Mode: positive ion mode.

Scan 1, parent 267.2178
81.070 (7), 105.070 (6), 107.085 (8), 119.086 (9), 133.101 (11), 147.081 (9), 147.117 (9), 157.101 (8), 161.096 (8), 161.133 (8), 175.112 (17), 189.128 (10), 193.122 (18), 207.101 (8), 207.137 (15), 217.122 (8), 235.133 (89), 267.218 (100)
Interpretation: Not annotated. tR 503 s.

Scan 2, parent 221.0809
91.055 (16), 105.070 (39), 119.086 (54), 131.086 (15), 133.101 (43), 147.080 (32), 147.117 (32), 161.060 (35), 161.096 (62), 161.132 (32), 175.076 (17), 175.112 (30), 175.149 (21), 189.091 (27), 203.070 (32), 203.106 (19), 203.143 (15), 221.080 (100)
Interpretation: Precursor loses H2O to 203.070, CH2O2 to 175.076, C2H4O2 to 161.060, C2H2O3 to 147.080. Fragments with one fitting formula: 147.080 C10H11O+, 133.101 C10H13+, 131.086 C10H11+, 119.086 C9H11+, 105.070 C8H9+. tR 452 s.

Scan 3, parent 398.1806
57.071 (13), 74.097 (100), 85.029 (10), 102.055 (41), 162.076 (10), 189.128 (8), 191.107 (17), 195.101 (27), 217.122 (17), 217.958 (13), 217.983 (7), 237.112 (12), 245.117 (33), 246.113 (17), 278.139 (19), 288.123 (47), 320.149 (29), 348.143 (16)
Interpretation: Precursor loses C8H13NO5 to 195.101. Best ion formula, uncertain: C19H28NO8+. Confidence 0.81. tR 504 s.

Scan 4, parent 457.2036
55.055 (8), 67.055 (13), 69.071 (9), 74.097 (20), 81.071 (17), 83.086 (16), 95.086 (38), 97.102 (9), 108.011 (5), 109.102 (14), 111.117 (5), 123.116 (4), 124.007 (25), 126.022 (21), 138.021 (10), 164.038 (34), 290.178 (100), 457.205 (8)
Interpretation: Fragments with one fitting formula: 109.102 C8H13+, 95.086 C7H11+, 83.086 C6H11+, 81.071 C6H9+, 74.097 C4H12N+. tR 456 s.

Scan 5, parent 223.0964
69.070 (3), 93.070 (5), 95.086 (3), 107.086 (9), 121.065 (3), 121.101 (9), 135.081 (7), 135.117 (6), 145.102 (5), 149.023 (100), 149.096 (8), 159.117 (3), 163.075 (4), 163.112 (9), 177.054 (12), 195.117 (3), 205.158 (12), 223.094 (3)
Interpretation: Precursor loses C2H6O to 177.054. Tentatively Diethyl phthalate, CCOC(=O)c1ccccc1C(=O)OCC or a related isomer (C12H14O4, [M+H]+). Confidence 0.59. tR 490 s.
Candidates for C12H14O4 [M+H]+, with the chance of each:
- Diethyl phthalate, CCOC(=O)c1ccccc1C(=O)OCC, p=46%
- something else, p=54%

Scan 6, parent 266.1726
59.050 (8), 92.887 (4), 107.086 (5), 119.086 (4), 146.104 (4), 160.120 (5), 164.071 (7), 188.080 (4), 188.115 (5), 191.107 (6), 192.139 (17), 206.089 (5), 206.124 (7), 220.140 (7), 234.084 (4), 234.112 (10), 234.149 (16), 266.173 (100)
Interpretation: The ion is C13H25NNaO3+. Another ion of the same compound would help confirm this. tR 458 s.

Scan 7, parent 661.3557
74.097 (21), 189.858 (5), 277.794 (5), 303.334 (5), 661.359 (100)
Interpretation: The ion is C34H54NaO11+. Another ion of the same compound would help confirm this. tR 556 s.

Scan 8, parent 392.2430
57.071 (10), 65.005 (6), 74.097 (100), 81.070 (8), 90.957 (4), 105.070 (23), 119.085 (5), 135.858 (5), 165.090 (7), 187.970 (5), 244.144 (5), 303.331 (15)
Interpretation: Best ion formula, uncertain: C22H34NO5+. Confidence 0.57. tR 554 s.

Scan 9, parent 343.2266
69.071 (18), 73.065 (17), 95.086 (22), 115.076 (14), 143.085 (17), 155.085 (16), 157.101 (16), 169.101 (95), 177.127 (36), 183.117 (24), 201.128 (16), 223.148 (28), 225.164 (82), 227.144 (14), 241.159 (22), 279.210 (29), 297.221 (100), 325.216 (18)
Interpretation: Precursor loses H2O to 325.216, CH2O2 to 297.221. The ion is C22H31O3+. Confidence 1.00. tR 575 s.

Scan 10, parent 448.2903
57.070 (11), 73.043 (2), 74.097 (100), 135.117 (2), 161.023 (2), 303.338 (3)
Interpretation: Fragments with one fitting formula: 74.097 C4H12N+, 57.070 C4H9+. Candidate ion formulas, none certain: C22H42NO8+ 0.77. tR 538 s.

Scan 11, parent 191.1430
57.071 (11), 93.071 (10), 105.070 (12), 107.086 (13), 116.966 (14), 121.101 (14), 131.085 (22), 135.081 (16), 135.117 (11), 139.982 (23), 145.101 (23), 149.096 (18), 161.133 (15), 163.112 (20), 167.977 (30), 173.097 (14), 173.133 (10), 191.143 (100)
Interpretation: Precursor loses C2H4 to 163.112, C3H6 to 149.096, C2H6O to 145.101, C4H8 to 135.081. The ion is C13H19O+. Confidence 0.99. tR 543 s.

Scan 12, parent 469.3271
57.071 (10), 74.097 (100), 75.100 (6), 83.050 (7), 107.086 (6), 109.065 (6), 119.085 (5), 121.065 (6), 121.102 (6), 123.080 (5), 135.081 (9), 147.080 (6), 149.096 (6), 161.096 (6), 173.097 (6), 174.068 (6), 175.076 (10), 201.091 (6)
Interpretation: Fragments with one fitting formula: 135.081 C9H11O+, 121.065 C8H9O+, 107.086 C8H11+, 83.050 C5H7O+, 74.097 C4H12N+. Candidate ion formulas, none certain: C25H45N2O6+ 0.58. tR 454 s.

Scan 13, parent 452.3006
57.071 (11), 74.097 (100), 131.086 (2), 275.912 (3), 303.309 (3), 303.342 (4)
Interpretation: Fragments with one fitting formula: 74.097 C4H12N+. Candidate ion formulas, none certain: C25H42NO6+ 0.51. tR 529 s.

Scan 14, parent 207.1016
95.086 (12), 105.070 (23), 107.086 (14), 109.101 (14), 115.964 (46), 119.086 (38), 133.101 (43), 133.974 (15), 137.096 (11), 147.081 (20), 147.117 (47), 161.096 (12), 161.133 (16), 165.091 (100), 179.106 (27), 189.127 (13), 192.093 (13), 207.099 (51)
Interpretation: Precursor loses CO to 179.106, C2H2O to 165.091, C2H4O2 to 147.081, C2H2O3 to 133.101. Fragments with one fitting formula: 147.117 C11H15+, 133.101 C10H13+, 119.086 C9H11+, 107.086 C8H11+, 105.070 C8H9+. tR 569 s.

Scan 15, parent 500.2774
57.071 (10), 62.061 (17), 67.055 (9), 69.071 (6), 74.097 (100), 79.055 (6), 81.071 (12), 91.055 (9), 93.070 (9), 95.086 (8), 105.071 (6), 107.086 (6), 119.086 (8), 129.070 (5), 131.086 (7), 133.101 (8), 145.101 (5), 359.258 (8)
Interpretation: Tentatively the lipid LPE 20:5 (C25H42NO7P, [M+H]+). Confidence 0.61. tR 559 s.

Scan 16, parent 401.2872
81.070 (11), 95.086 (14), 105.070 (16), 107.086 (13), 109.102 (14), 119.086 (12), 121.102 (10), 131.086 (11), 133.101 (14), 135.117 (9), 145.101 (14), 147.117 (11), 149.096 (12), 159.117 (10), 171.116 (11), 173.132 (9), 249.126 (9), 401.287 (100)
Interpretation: C20H42NaO6+; most likely C20H42O6 as [M+Na]+. No structure assigned. Another ion of the same compound would help confirm this. Confidence 0.76. tR 591 s.

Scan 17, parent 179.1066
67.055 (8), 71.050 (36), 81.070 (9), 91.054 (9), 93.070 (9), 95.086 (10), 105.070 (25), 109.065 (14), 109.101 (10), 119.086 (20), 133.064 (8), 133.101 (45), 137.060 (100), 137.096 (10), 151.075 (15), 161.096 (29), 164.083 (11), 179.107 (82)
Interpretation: Precursor loses H2O to 161.096, C3H6 to 137.060, CH2O2 to 133.101, C2H4O2 to 119.086. C11H15O2+; most likely C11H14O2 as [M+H]+. No structure assigned. Confidence 0.86. tR 602 s.

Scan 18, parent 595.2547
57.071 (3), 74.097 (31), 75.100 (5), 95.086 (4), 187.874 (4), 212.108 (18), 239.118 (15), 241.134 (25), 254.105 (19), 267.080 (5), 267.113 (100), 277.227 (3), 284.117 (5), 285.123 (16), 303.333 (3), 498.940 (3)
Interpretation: Fragments with one fitting formula: 74.097 C4H12N+. tR 533 s.

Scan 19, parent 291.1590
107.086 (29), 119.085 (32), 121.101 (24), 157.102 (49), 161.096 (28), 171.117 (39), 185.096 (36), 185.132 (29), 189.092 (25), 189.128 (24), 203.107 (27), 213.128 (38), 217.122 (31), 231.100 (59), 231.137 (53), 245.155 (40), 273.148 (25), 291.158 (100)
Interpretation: Precursor loses H2O to 273.148, CH2O2 to 245.155. The ion is C17H23O4+. Confidence 1.00. tR 473 s.

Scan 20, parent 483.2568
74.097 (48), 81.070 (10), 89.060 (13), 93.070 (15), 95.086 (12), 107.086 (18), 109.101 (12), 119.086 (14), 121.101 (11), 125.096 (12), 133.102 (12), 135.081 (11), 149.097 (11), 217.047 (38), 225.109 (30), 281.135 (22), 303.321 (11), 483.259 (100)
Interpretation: C23H40NaO9+; most likely C23H40O9 as [M+Na]+. No structure assigned. A better scan would help confirm this. Confidence 0.92. tR 582 s.

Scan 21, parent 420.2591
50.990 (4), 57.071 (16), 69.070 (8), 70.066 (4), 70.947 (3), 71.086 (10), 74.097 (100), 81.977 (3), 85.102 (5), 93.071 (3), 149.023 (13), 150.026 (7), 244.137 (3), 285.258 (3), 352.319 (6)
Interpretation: Best ion formula, uncertain: C20H38NO8+. This spectrum alone may not be enough to confirm it. Confidence 0.72. tR 548 s.

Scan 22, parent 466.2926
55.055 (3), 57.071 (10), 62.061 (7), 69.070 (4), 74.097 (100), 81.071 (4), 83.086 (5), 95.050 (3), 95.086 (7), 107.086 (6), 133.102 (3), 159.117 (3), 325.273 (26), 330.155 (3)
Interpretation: Tentatively the lipid LPE 17:1 (C22H44NO7P, [M+H]+). Confidence 0.56. tR 581 s.

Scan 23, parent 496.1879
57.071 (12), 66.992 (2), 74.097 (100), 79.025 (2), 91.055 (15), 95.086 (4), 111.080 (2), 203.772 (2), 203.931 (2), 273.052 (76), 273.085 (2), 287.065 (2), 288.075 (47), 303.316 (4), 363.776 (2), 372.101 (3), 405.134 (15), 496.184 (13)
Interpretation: Fragments with one fitting formula: 91.055 C7H7+, 74.097 C4H12N+. Candidate ion formulas, none certain: C24H31N3NaO5S+ 0.18. tR 533 s.

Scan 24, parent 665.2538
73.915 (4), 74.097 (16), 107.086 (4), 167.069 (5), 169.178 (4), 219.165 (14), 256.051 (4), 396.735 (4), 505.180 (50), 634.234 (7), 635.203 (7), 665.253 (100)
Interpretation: Fragments with one fitting formula: 107.086 C8H11+, 74.097 C4H12N+. tR 470 s.

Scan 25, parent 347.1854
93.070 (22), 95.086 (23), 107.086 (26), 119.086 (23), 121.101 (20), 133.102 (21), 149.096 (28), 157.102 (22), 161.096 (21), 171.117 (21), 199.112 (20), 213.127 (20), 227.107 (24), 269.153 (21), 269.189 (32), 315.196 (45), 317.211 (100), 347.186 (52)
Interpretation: The ion is C20H27O5+. Confidence 1.00. tR 549 s.

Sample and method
Source given for the study: environmental samples
MS platform: Q Exactive HF
Preparation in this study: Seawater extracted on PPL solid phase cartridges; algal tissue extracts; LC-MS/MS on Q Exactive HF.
Extract: PPL solid phase extraction
Water position: Benthos
Setting: kelp forest site 1
Material: seawater dissolved organic matter
Study: Non-targeted Metabolomics from Kelp Forest Dissolved Organic Matter
Keywords: Dissolved Organic Matter, DOM, Metabolomics, Kelp, Algae
